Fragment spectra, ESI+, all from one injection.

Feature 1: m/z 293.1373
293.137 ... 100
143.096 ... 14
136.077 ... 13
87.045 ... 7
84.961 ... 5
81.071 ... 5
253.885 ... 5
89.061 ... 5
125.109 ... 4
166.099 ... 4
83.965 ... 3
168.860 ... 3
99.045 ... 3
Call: Tentative composition C15H18N4NaO+. This ion alone may not settle the call. RT 104 s.

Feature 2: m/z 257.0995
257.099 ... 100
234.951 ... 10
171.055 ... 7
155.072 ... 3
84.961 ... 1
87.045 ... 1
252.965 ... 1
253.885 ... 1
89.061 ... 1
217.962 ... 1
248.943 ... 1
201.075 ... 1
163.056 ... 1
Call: Tentative composition C10H18NaO6+. This ion alone may not settle the call. RT 104 s.

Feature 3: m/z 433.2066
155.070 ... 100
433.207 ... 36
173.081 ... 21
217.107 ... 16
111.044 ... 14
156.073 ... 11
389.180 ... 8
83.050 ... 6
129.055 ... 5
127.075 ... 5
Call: [M+H]+ of C20H32O10; best candidate, uncertain: 1,4,7,14,17,20-hexaoxacyclohexacosane-8,13,21,26-tetrone, O=C1CCCCC(=O)OCCOCCOC(=O)CCCCC(=O)OCCOCCO1. (p = 0.67). RT 105 s.
Ranked candidates for C20H32O10 [M+H]+: 1,4,7,14,17,20-hexaoxacyclohexacosane-8,13,21,26-tetrone, O=C1CCCCC(=O)OCCOCCOC(=O)CCCCC(=O)OCCOCCO1 (0.67); not listed (0.33)
Annotated peaks: 433.207: C20H33O10+ (precursor); 389.180: C18H29O9+ loss of C2H4O; 217.107: C10H17O5+; 173.081: C8H13O4+; 129.055: C6H9O3+; 127.075: C7H11O2+; 111.044: C6H7O2+; 83.050: C5H7O+

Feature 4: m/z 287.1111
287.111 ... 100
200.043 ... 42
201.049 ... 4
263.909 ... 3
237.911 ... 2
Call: C12H16N4NaO3+; most likely C12H16N4O3 as [M+Na]+. No structure assigned. This ion alone may not settle the call. (p = 0.81). RT 105 s.
Annotated peaks: 287.111: C12H16N4NaO3+ (precursor); 200.043: C8H7N3NaO2+ loss of C4H9NO

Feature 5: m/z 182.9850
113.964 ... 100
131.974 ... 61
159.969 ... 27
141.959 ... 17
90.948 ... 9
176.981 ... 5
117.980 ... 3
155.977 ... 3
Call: Reads as inorganic or metal-containing ion. (p = 0.80). RT 106 s.

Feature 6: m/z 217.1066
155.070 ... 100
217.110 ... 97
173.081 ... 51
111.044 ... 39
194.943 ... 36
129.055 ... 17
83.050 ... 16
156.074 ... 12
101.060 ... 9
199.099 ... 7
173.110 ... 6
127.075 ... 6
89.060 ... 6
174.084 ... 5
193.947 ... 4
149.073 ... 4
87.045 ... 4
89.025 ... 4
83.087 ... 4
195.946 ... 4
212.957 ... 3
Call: Tentative composition C10H17O5+. (p = 0.86). RT 108 s.
Annotated peaks: 217.110: C10H17O5+ (precursor); 173.081: C8H13O4+ loss of C2H4O; 129.055: C6H9O3+ loss of C4H8O2; 127.075: C7H11O2+ loss of C3H6O3; 111.044: C6H7O2+; 101.060: C5H9O2+; 89.060: C4H9O2+; 89.025: C3H5O3+; 87.045: C4H7O2+; 83.050: C5H7O+

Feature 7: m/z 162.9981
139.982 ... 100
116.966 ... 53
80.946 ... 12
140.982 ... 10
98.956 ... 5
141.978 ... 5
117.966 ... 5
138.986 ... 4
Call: Reads as inorganic or metal-containing ion. (p = 0.80). RT 108 s.

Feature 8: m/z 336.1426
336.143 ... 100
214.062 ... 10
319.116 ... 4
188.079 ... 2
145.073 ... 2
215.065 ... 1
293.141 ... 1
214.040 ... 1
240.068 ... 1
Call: C16H19N5NaO2+; most likely C16H19N5O2 as [M+Na]+. No structure assigned. (p = 0.87). RT 109 s.
Annotated peaks: 336.143: C16H19N5NaO2+ (precursor); 319.116: C16H16N4NaO2+ loss of NH3; 188.079: C8H11N3NaO+

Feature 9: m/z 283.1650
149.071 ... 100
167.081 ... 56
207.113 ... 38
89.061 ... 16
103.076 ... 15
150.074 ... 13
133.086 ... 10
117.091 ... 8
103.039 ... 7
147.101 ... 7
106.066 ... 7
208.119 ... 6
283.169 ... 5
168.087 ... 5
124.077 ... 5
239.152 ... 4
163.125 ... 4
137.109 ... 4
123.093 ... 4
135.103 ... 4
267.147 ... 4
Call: Tentative composition C14H23N2O4+. (p = 0.53). RT 109 s.
Annotated peaks: 283.169: C14H23N2O4+ (precursor); 207.113: C11H15N2O2+ loss of C3H8O2; 167.081: C8H11N2O2+; 149.071: C8H9N2O+; 147.101: C7H15O3+; 137.109: C8H13N2+; 124.077: C7H10NO+; 117.091: C6H13O2+; 106.066: C7H8N+; 103.076: C5H11O2+; 103.039: C4H7O3+

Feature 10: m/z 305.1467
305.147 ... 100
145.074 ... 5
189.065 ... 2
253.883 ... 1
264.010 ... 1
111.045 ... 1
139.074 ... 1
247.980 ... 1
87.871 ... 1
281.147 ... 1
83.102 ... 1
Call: Tentative composition C14H22N2NaO4+. (p = 0.54). RT 109 s.
Annotated peaks: 305.147: C14H22N2NaO4+ (precursor); 189.065: C8H10N2NaO2+; 145.074: C7H10N2Na+; 139.074: C6H12NaO2+; 111.045: C6H7O2+

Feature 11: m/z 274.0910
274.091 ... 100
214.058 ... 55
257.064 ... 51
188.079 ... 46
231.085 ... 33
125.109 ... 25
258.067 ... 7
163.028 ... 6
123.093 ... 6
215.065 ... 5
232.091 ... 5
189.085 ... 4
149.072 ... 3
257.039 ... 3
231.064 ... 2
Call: Tentative composition C10H13N5NaO3+. (p = 0.59). RT 111 s.
Annotated peaks: 274.091: C10H13N5NaO3+ (precursor); 257.064: C10H10N4NaO3+ loss of NH3; 231.085: C9H12N4NaO2+ loss of HNCO; 214.058: C9H9N3NaO2+ loss of CH4N2O; 149.072: C8H9N2O+; 125.109: C7H13N2+; 123.093: C7H11N2+

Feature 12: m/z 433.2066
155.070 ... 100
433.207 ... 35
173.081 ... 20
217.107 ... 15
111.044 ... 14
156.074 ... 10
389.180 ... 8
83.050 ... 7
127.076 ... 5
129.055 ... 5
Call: [M+H]+ of C20H32O10; best candidate, uncertain: 1,4,7,14,17,20-hexaoxacyclohexacosane-8,13,21,26-tetrone, O=C1CCCCC(=O)OCCOCCOC(=O)CCCCC(=O)OCCOCCO1. (p = 0.67). RT 111 s.
Ranked candidates for C20H32O10 [M+H]+: 1,4,7,14,17,20-hexaoxacyclohexacosane-8,13,21,26-tetrone, O=C1CCCCC(=O)OCCOCCOC(=O)CCCCC(=O)OCCOCCO1 (0.67); not listed (0.33)
Annotated peaks: 433.207: C20H33O10+ (precursor); 389.180: C18H29O9+ loss of C2H4O; 217.107: C10H17O5+; 173.081: C8H13O4+; 129.055: C6H9O3+; 127.076: C7H11O2+; 111.044: C6H7O2+; 83.050: C5H7O+

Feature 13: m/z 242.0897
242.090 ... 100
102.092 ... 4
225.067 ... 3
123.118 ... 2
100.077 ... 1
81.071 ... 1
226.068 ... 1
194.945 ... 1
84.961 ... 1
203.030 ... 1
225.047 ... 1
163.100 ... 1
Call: The ion is C11H13N3NaO2+. This ion alone may not settle the call. RT 113 s.

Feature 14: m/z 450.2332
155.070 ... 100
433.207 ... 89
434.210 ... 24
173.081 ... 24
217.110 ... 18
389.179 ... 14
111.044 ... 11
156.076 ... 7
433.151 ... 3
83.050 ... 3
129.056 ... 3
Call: Likely 1,4,7,14,17,20-hexaoxacyclohexacosane-8,13,21,26-tetrone, O=C1CCCCC(=O)OCCOCCOC(=O)CCCCC(=O)OCCOCCO1 (C20H32O10, [M+NH4]+). (p = 0.73). RT 113 s.
Ranked candidates for C20H32O10 [M+NH4]+: 1,4,7,14,17,20-hexaoxacyclohexacosane-8,13,21,26-tetrone, O=C1CCCCC(=O)OCCOCCOC(=O)CCCCC(=O)OCCOCCO1 (0.73); not listed (0.27)
Annotated peaks: 433.207: C20H33O10+ loss of NH3; 389.179: C18H29O9+ loss of C2H7NO; 173.081: C8H13O4+; 111.044: C6H7O2+

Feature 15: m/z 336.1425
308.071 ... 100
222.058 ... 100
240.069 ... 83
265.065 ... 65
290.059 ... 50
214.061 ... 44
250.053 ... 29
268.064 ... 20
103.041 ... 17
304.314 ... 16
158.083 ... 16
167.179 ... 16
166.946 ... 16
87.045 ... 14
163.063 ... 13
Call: Small ions: 87.045 C4H7O2+. RT 115 s.

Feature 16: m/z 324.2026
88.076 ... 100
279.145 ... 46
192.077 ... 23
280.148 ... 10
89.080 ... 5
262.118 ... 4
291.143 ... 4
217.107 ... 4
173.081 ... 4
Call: Losses from the precursor: C2H7N to 279.145. Small ions: 88.076 C4H10NO+. Tentative formulas, best first: C14H30NO7+ (52% of fragment height). RT 116 s.

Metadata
Organism or sample type: Homo sapiens
Acquired on: Q Exactive
Study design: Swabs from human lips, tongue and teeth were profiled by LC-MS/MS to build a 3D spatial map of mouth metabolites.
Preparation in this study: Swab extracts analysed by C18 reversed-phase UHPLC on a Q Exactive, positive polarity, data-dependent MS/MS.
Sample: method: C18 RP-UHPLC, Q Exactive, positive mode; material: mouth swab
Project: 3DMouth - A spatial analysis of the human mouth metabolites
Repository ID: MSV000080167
